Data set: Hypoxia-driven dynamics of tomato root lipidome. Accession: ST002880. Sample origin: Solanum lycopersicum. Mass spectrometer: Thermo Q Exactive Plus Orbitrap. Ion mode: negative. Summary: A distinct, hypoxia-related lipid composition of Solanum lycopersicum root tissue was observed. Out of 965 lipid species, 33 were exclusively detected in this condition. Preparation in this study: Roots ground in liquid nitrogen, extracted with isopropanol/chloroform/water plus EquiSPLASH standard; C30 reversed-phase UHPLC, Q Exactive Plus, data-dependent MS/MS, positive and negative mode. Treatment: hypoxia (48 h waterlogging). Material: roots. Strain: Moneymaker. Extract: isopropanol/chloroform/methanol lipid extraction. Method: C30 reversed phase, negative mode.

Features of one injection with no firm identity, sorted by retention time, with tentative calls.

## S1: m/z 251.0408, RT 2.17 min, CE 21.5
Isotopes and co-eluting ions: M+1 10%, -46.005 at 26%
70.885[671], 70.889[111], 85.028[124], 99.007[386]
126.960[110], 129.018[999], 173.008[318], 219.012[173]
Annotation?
Ion formula C8H11O9-; adduct and structure open.

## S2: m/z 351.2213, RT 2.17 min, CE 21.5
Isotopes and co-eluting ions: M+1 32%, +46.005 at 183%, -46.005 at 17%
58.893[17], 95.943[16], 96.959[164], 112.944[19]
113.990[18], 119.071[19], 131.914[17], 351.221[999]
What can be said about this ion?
Ion formula C17H35O5S-; adduct and structure open. This ion alone may not settle the call.

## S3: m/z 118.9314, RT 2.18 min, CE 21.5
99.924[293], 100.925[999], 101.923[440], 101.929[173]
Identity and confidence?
Reads as inorganic or metal-containing ion. (p = 0.80) The spectrum may be mixed.
